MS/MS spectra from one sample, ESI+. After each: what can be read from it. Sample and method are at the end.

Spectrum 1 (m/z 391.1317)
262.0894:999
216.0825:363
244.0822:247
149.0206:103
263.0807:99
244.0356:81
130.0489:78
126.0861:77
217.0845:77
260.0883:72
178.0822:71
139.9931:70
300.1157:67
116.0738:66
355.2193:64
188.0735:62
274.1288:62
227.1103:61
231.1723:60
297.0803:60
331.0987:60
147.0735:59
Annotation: Mass differences fit C5H7NO3 to 262.0894. Formula candidates: C19H23N2O5S+ (score 0.23, explains 88%). Observed at 2.8 min.

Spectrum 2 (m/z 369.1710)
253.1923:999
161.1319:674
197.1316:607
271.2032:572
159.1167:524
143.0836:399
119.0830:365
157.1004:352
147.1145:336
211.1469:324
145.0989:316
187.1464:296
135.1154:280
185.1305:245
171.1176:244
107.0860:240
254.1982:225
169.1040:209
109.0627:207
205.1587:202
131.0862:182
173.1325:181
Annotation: Ion C19H29O5S+, likely [M+H]+ of C19H28O5S; structure open. Class: Steroids and steroid derivatives. Confidence 0.91. Observed at 3.2 min.
Possible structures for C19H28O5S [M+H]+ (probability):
  dehydroepiandrosterone sulfate, CC12CCC3C(CC=C4CC(OS(=O)(=O)O)CCC43C)C1CCC2=O 42%
  CC1CC2C(CC=C3CC(OS(=O)(=O)O)CCC32C)C2CCC(=O)C12 15%
  CC12CCCCC1=CCC1C2CCC2(COS(=O)(=O)O)C(=O)CCC12 5%
  not listed 38%
Peak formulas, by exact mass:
  m/z 271.2032 C19H27O+
  m/z 211.1469 C16H19+
  m/z 197.1316 C15H17+
  m/z 187.1464 C14H19+
  m/z 185.1305 C14H17+
  m/z 173.1325 C13H17+
  m/z 169.1040 C10H17S+
  m/z 161.1319 C12H17+
  m/z 159.1167 C12H15+
  m/z 157.1004 C12H13+
  m/z 147.1145 C11H15+
  m/z 145.0989 C11H13+
  m/z 143.0836 C11H11+
  m/z 135.1154 C10H15+
  m/z 131.0862 C10H11+
  m/z 119.0830 C9H11+
  m/z 109.0627 C7H9O+
  m/z 107.0860 C8H11+

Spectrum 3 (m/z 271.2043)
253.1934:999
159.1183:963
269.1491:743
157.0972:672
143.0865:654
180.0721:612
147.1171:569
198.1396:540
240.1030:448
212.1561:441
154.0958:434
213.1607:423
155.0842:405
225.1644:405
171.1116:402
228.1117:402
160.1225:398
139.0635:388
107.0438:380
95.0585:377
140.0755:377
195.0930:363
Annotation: Tentative composition C19H27O+. Observed at 3.3 min.

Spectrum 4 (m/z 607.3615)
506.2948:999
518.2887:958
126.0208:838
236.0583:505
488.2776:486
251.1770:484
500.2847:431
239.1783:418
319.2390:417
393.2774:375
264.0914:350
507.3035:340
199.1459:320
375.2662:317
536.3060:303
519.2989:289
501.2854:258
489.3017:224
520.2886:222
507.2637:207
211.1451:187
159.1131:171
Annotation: Tentative composition C29H55N2O9S+. Another ion of the same compound would help confirm this. Confidence 0.67. Observed at 3.3 min.
Peak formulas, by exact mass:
  m/z 536.3060 C29H46NO6S+
  m/z 520.2886 C25H46NO8S+
  m/z 519.2989 C26H47O8S+
  m/z 518.2887 C29H44NO5S+
  m/z 507.2637 C24H43O9S+
  m/z 506.2948 C28H44NO5S+
  m/z 489.3017 C25H45O9+
  m/z 375.2662 C19H39N2O3S+
  m/z 239.1783 C18H23+
  m/z 236.0583 C8H14NO5S+
  m/z 199.1459 C15H19+
  m/z 159.1131 C7H15N2O2+
  m/z 126.0208 C2H8NO3S+

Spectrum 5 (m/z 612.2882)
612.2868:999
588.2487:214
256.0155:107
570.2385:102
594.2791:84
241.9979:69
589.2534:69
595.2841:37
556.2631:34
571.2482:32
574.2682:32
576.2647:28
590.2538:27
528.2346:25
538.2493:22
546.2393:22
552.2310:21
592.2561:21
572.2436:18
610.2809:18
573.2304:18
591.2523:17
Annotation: Mass differences fit H2O to 594.2791, 2 H2O to 576.2647, C3H6 to 570.2385. Observed at 3.7 min.

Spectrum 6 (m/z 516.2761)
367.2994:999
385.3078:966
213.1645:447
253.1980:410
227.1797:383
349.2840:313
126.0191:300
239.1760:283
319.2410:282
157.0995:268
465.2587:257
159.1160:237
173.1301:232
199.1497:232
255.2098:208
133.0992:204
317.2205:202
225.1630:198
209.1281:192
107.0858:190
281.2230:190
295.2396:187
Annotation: Low-mass fragments fit 107.0858 C8H11+. Formula candidates: C29H42NO5S+ (score 0.18, explains 96%). Observed at 4.3 min.

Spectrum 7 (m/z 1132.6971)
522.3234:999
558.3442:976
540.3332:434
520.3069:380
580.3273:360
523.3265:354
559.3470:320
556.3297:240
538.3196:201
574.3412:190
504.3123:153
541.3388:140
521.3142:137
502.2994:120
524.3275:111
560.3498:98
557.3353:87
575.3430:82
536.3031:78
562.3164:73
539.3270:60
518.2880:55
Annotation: The ion is C58H106N3O14S2+. Another ion of the same compound would help confirm this. Much of the strong signal is not assigned to this ion. Observed at 4.5 min.

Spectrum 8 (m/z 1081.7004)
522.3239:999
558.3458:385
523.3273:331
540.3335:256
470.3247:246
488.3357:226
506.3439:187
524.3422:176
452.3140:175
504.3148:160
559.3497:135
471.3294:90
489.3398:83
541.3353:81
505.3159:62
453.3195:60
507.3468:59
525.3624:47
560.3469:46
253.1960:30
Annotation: Tentative composition C52H105O22+. Another ion of the same compound would help confirm this. Much of the strong signal is not assigned to this ion. Observed at 4.6 min.

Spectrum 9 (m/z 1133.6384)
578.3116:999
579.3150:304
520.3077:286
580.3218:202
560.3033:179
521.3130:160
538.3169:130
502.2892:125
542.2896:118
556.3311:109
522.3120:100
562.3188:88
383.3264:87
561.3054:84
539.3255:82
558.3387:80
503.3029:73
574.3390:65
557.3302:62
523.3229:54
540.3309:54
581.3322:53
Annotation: Tentative composition C58H98N2NaO14S2+. Another ion of the same compound would help confirm this. Much of the strong signal is not assigned to this ion. Observed at 5.1 min.

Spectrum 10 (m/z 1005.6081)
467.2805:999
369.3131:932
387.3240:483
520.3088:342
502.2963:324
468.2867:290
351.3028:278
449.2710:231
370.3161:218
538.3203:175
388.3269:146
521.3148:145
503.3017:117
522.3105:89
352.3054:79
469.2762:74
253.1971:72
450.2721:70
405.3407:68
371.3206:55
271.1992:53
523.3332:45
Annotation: Tentative composition C52H93O14S2+. Another ion of the same compound would help confirm this. Confidence 0.60. Observed at 5.1 min.
Peak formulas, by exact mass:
  m/z 405.3407 C23H49O3S+
  m/z 253.1971 C16H29S+

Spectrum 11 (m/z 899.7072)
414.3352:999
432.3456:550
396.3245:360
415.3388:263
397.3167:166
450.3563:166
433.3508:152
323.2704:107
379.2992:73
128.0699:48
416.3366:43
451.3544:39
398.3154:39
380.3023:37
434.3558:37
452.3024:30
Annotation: Tentative composition C54H95N2O8+. Confidence 0.56. Observed at 5.2 min.
Peak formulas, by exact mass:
  m/z 450.3563 C27H48NO4+
  m/z 432.3456 C27H46NO3+
  m/z 416.3366 C23H46NO5+
  m/z 414.3352 C27H44NO2+
  m/z 397.3167 C26H41N2O+
  m/z 396.3245 C27H42NO+
  m/z 128.0699 C6H10NO2+

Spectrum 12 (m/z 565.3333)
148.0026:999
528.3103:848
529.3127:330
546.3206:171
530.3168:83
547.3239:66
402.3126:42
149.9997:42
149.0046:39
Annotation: Ion C29H51NNaO6S+, likely [M+Na]+ of C29H51NO6S; structure open. The selected precursor is its M+1 isotope peak. Confidence 0.78. Observed at 5.5 min.

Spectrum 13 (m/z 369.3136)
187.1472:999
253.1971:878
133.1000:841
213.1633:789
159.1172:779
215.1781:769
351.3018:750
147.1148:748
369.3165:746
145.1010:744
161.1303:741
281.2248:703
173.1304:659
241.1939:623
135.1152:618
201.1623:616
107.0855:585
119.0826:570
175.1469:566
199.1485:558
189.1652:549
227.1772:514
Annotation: The ion is C26H41O+. Class: Steroids and steroid derivatives. A better scan would help confirm this. Confidence 0.90. Observed at 5.7 min.
Peak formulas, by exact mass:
  m/z 369.3165 precursor
  m/z 351.3018 C26H39+
  m/z 281.2248 C21H29+
  m/z 241.1939 C18H25+
  m/z 227.1772 C17H23+
  m/z 215.1781 C16H23+
  m/z 213.1633 C16H21+
  m/z 201.1623 C15H21+
  m/z 199.1485 C15H19+
  m/z 187.1472 C14H19+
  m/z 175.1469 C13H19+
  m/z 173.1304 C13H17+
  m/z 161.1303 C12H17+
  m/z 159.1172 C12H15+
  m/z 147.1148 C11H15+
  m/z 145.1010 C11H13+
  m/z 135.1152 C10H15+
  m/z 133.1000 C10H13+
  m/z 107.0855 C8H11+

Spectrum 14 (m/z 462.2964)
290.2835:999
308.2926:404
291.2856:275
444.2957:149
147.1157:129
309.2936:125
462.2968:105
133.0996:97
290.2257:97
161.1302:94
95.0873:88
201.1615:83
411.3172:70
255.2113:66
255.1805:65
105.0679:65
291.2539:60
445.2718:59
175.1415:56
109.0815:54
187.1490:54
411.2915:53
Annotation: Tentatively the lipid LPE O-18:3 (C23H44NO6P, [M+H]+). Confidence 0.58. Observed at 5.8 min.
Peak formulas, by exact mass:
  m/z 462.2968 precursor
  m/z 445.2718 C23H42O6P+
  m/z 308.2926 C20H38NO+
  m/z 290.2835 C20H36N+
  m/z 201.1615 C15H21+
  m/z 187.1490 C14H19+
  m/z 161.1302 C12H17+
  m/z 147.1157 C11H15+
  m/z 133.0996 C10H13+
  m/z 105.0679 C8H9+

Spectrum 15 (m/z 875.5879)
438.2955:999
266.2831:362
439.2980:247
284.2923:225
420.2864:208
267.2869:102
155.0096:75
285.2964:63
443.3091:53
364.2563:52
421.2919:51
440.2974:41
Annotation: Tentative composition C42H89N2O12P2+. Confidence 0.58. Observed at 6.0 min.
Peak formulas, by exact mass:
  m/z 440.2974 C24H42NO6+
  m/z 364.2563 C18H39NO4P+
  m/z 284.2923 C18H38NO+
  m/z 266.2831 C18H36N+
  m/z 155.0096 C3H8O5P+

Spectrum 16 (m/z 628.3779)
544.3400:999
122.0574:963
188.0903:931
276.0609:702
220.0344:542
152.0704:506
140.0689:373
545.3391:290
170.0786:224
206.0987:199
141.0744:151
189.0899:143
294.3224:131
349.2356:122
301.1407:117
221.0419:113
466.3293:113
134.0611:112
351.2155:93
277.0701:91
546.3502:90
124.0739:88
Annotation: Mass differences fit C6H10O5 to 466.3293. Formula candidates: C34H55NNaO8+ (score 0.09, explains 94%). Observed at 6.4 min.

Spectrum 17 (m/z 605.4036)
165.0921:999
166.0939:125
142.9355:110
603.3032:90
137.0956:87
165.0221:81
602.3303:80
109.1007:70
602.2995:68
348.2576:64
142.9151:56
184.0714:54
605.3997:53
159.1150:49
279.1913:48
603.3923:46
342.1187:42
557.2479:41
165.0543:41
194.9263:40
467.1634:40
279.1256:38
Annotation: Tentative composition C35H57O8+. A better scan would help confirm this. Observed at 6.8 min.

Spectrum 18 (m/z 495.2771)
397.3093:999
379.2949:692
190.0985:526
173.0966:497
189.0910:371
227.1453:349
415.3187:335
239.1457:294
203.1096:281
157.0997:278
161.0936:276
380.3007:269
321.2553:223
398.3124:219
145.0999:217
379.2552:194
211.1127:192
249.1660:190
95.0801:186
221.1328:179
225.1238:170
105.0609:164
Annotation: Mass differences fit SO3 to 415.3187. Observed at 6.8 min.

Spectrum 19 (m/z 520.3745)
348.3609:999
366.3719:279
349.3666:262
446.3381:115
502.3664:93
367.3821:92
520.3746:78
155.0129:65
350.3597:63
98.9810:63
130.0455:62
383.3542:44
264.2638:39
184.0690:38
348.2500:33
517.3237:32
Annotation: Likely the lipid LPE O-22:2 (C27H54NO6P, [M+H]+). Confidence 0.85. Observed at 7.1 min.
Peak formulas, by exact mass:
  m/z 520.3746 precursor
  m/z 502.3664 C27H53NO5P+
  m/z 446.3381 C24H49NO4P+
  m/z 366.3719 C24H48NO+
  m/z 348.3609 C24H46N+

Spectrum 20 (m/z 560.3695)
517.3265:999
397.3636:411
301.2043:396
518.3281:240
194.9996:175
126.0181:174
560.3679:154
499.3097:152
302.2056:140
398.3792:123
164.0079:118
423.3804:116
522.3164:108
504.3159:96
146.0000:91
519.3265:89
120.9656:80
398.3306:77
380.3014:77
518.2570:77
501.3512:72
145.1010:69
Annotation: Tentative composition C27H56NNaO7P+. Another ion of the same compound would help confirm this. Confidence 0.50. Observed at 7.4 min.
Peak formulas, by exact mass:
  m/z 560.3679 precursor
  m/z 517.3265 C25H51NaO7P+
  m/z 499.3097 C25H49NaO6P+
  m/z 423.3804 C25H52NaO3+
  m/z 397.3636 C25H49O3+
  m/z 146.0000 C4H5NO3P+
  m/z 145.1010 C11H13+
  m/z 126.0181 C5H4NO3+

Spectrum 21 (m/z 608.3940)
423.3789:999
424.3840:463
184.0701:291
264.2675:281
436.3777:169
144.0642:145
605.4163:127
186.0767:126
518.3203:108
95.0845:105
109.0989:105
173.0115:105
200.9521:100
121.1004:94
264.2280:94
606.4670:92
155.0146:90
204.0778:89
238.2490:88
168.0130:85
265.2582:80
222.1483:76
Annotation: Ion C30H59NO9P+, likely [M+H]+ of C30H58NO9P; structure open. Class: Glycerophospholipids. A better scan would help confirm this. Confidence 0.80. Observed at 7.9 min.
Peak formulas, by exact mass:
  m/z 518.3203 C26H49NO7P+
  m/z 436.3777 C27H50NO3+
  m/z 423.3789 C27H51O3+
  m/z 264.2675 C18H34N+
  m/z 264.2280 C17H30NO+
  m/z 238.2490 C16H32N+
  m/z 222.1483 C13H20NO2+
  m/z 186.0767 C8H12NO4+
  m/z 144.0642 C6H10NO3+
  m/z 121.1004 C9H13+
  m/z 109.0989 C8H13+
  m/z 95.0845 C7H11+

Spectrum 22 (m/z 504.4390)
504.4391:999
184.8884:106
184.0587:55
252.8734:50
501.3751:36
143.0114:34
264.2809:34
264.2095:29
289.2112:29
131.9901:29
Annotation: The ion is C30H59NNaO3+. Another ion of the same compound would help confirm this. Observed at 8.5 min.

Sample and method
Source given for the study: animalia
Acquired on: maXis
Preparation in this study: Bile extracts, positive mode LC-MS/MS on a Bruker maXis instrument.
Material: bile
Method: positive mode LC-MS/MS, maXis
Data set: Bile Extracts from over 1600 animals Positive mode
Tags: Bile Acids, Animals, Bile Salts
MassIVE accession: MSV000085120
